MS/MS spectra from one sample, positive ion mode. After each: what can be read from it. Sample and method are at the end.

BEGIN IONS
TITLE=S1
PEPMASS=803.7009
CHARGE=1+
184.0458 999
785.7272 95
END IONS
Ion formula probably C46H96N2O6P+. This scan alone may not settle the call. Some main peaks are unassigned, so the spectrum may be mixed. Observed at 1445 s.

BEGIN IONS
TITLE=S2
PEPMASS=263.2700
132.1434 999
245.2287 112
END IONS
Ion formula probably C14H35N2O2+. This scan alone may not settle the call. Some main peaks are unassigned, so the spectrum may be mixed. Observed at 1450 s.

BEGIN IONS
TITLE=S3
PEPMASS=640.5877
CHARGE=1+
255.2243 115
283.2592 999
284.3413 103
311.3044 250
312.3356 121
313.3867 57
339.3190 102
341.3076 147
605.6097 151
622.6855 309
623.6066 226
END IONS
Ion formula probably C39H78NO5+. Some main peaks are unassigned, so the spectrum may be mixed. Observed at 1459 s.

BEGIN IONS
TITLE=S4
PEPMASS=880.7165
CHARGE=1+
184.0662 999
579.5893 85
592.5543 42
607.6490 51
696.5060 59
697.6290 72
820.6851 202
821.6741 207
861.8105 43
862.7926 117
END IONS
Ion formula probably C52H99NO7P+. This scan alone may not settle the call. Observed at 1460 s.

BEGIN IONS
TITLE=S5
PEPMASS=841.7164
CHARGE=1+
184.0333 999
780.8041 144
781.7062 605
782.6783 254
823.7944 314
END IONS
Ion formula probably C49H98N2O6P+. This scan alone may not settle the call. Observed at 1461 s.

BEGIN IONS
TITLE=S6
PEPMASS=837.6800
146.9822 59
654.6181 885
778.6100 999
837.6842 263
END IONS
Probably SM 42:1;O2, C47H95N2O6P, as [M+Na]+. Observed at 1463 s.
Peak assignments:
  837.6842: C47H95N2NaO6P+ precursor
  778.6100: C44H86NNaO6P+ (loss of C3H9N)
  146.9822: C2H5NaO4P+

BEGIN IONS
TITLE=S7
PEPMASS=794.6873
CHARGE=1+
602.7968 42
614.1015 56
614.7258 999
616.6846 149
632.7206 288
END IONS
The ion is C48H92NO7+. This scan alone may not settle the call. Some main peaks are unassigned, so the spectrum may be mixed. Observed at 1465 s.

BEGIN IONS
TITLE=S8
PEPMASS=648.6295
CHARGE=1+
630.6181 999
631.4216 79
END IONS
Ion formula probably C42H82NO3+. Observed at 1468 s.
Peak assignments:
  630.6181: C42H80NO2+ (loss of H2O)

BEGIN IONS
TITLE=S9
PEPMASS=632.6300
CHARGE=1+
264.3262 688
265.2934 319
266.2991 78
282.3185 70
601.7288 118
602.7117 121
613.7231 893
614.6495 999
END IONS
Likely inorganic or metal-containing ion. This scan alone may not settle the call. Observed at 1469 s.

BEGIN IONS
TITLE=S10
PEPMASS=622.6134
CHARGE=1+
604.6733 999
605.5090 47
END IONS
Ion formula probably C40H80NO3+. Some main peaks are unassigned, so the spectrum may be mixed. Observed at 1471 s.

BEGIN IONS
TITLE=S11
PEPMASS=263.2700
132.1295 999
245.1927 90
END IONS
Ion formula probably C14H35N2O2+. This scan alone may not settle the call. Some main peaks are unassigned, so the spectrum may be mixed. Observed at 1480 s.

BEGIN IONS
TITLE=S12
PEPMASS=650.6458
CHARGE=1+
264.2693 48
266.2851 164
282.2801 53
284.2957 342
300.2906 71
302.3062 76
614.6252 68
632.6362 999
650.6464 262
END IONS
A weak lead: Cer 42:1;O2, C42H83NO3, [M+H]+. Observed at 1488 s.
Peak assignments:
  650.6464: C42H84NO3+ precursor
  632.6362: C42H82NO2+ (loss of H2O)
  614.6252: C42H80NO+ (loss of 2 H2O)
  302.3062: C18H40NO2+
  300.2906: C18H38NO2+
  284.2957: C18H38NO+
  282.2801: C18H36NO+
  266.2851: C18H36N+
  264.2693: C18H34N+

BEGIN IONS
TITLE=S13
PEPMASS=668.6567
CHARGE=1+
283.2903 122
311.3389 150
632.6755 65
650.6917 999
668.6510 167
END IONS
Likely inorganic or metal-containing ion. Observed at 1494 s.

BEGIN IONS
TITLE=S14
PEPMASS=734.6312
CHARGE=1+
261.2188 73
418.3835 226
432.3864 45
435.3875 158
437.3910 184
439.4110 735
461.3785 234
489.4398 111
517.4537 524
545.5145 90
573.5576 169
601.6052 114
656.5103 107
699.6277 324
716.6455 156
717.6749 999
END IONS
The ion is C45H84NO6+. This scan alone may not settle the call. Observed at 1496 s.

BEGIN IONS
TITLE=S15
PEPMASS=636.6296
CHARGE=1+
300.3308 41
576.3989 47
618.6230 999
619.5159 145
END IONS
The ion is C41H82NO3+. Observed at 1497 s.

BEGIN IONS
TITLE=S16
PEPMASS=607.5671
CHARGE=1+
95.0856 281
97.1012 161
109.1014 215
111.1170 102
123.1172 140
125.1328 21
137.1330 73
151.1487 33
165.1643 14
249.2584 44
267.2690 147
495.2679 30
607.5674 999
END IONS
The ion is C39H75O4+. Class: Glycerolipids. Observed at 1505 s.
Peak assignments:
  607.5674: C39H75O4+ precursor
  267.2690: C18H35O+
  249.2584: C18H33+
  165.1643: C12H21+
  151.1487: C11H19+
  137.1330: C10H17+
  125.1328: C9H17+
  123.1172: C9H15+
  111.1170: C8H15+
  109.1014: C8H13+
  97.1012: C7H13+
  95.0856: C7H11+

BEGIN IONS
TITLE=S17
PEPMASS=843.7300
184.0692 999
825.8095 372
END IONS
Ion formula probably C49H100N2O6P+. Observed at 1507 s.

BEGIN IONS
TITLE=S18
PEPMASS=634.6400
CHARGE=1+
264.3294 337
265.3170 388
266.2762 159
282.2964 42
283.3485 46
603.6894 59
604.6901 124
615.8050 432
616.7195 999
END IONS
Ion formula probably C42H82NO2+. The selected precursor is its M+2 isotope peak. Observed at 1521 s.

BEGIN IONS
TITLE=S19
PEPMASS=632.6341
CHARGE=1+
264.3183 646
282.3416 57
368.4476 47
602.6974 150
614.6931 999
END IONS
Ion formula probably C42H82NO2+. This scan alone may not settle the call. Some main peaks are unassigned, so the spectrum may be mixed. Observed at 1523 s.

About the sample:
Acquired on: LTQ Velos ETD
Method: LC-MS/MS lipidomics, positive mode
Run type: pooled QC
Project: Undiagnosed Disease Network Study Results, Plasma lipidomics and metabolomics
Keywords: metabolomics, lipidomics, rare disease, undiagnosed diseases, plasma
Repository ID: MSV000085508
